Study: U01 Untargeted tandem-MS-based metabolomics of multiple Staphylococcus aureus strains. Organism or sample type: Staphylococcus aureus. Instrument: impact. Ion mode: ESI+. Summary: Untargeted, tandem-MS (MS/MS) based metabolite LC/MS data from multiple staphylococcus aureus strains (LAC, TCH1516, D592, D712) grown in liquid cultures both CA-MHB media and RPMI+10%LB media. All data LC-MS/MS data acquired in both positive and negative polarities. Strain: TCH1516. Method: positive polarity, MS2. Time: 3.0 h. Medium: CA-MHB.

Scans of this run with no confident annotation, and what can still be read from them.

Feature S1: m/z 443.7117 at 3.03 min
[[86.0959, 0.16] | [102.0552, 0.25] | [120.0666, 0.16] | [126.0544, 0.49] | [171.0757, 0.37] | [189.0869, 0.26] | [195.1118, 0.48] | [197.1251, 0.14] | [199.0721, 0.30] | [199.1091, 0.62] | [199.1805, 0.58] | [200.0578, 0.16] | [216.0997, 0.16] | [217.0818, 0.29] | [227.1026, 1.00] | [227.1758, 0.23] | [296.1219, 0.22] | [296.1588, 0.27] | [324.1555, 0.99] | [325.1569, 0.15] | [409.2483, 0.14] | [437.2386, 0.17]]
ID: By mass alone: 102.0552 C4H8NO2+, 86.0959 C5H12N+. No confident formula. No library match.

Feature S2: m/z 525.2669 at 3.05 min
[[84.0452, 0.07] <C4H6NO+> | [86.0996, 0.05] | [110.0729, 0.10] | [129.1011, 0.08] <C6H13N2O+> | [130.0457, 0.10] | [147.0751, 0.47] <C5H11N2O3+> | [173.1291, 0.05] <C8H17N2O2+> | [181.1052, 0.05] <C7H17O5+> | [183.1489, 0.09] <C10H19N2O+> | [197.1286, 0.05] <C10H17N2O2+> | [199.1113, 0.09] <C14H15O+> | [211.1495, 0.08] | [217.1183, 0.19] | [226.1173, 0.14] <C10H16N3O3+> | [227.1024, 0.23] | [244.1279, 1.00] <C10H18N3O4+> | [245.1317, 0.16] | [246.1236, 0.06] <C13H16N3O2+> | [254.1388, 0.05] | [314.1705, 0.20] <C14H24N3O5+> | [340.1306, 0.07] | [379.2006, 0.05]]
ID: Tentative composition C23H37N6O8+.

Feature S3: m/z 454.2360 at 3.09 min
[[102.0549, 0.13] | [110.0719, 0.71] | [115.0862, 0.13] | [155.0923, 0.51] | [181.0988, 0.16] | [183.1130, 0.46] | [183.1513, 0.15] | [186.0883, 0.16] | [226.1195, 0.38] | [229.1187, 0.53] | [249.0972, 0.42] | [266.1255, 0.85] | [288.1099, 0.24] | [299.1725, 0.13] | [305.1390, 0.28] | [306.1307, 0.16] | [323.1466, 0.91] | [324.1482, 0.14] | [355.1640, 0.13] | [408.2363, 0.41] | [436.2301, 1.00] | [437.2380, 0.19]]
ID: By mass alone: 115.0862 C5H11N2O+, 102.0549 C4H8NO2+. No confident formula. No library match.

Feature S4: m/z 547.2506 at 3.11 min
[[130.0650, 0.14] <C9H8N+> | [159.0913, 0.39] <C10H11N2+> | [170.0580, 0.24] | [183.1471, 0.14] | [195.0768, 0.14] <C9H11N2O3+> | [213.0882, 0.18] | [226.0823, 0.12] <C9H12N3O4+> | [228.1352, 0.24] | [229.1173, 0.25] | [229.1538, 1.00] <C11H21N2O3+> | [230.1596, 0.15] | [240.0958, 0.17] <C10H14N3O4+> | [241.0815, 0.33] | [243.1112, 0.14] <C14H15N2O2+> | [244.0915, 0.22] <C9H14N3O5+> | [258.1081, 0.15] <C10H16N3O5+> | [284.1216, 0.11] <C12H18N3O5+> | [285.0873, 0.15] | [302.1139, 0.11] <C15H16N3O4+> | [369.1437, 0.21] <C20H21N2O5+ loss of C5H14N4O3> | [466.1612, 0.10] | [483.1897, 0.16]]
ID: Likely formula C25H34N6O8 ([M+H]+, ion C25H35N6O8+). Likely class: Polypeptides. This scan alone may not settle the call.
Structure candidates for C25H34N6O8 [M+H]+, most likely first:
CC(C)C(NC(=O)C(CCC(N)=O)NC(=O)C(CC(=O)O)NC(=O)C(N)Cc1c[nH]c2ccccc12)C(=O)O (in silico), p=19%
not listed, p=81%

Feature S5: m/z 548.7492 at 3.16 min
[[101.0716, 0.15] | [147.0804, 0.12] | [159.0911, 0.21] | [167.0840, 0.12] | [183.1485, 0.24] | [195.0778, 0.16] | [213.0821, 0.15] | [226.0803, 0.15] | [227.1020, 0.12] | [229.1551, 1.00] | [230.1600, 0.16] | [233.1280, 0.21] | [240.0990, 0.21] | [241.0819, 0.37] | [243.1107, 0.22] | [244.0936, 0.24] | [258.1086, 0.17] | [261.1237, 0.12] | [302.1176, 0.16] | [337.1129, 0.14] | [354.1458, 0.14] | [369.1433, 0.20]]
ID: By mass alone: 101.0716 C4H9N2O+. No confident formula. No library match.

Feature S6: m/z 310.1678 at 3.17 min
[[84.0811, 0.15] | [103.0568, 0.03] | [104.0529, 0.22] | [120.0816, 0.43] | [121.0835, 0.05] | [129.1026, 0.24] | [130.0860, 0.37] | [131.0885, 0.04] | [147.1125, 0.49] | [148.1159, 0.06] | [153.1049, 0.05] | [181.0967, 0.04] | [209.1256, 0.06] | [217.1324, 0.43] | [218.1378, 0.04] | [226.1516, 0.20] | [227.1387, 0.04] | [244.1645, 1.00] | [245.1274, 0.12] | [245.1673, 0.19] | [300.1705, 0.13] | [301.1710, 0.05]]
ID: By mass alone: 129.1026 C6H13N2O+, 84.0811 C5H10N+. No confident formula. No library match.

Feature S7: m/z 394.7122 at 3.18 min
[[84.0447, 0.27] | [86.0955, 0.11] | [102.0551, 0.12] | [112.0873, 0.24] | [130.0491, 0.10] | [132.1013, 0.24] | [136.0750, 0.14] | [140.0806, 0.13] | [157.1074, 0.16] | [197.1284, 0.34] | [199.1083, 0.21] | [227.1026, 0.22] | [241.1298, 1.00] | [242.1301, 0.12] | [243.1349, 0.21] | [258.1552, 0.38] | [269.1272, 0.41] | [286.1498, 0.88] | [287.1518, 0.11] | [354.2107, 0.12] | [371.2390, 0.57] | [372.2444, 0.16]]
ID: By mass alone: 130.0491 C5H8NO3+, 102.0551 C4H8NO2+, 86.0955 C5H12N+, 84.0447 C4H6NO+. No confident formula. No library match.

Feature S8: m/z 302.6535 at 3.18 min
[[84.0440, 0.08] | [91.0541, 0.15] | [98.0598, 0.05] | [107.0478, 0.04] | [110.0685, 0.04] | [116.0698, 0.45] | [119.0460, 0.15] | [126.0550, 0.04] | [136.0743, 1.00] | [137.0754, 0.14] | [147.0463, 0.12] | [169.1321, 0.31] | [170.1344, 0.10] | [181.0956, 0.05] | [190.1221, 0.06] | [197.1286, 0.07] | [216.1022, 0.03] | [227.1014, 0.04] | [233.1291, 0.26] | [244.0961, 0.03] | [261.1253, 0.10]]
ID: By mass alone: 91.0541 C7H7+, 84.0440 C4H6NO+. No confident formula. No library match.
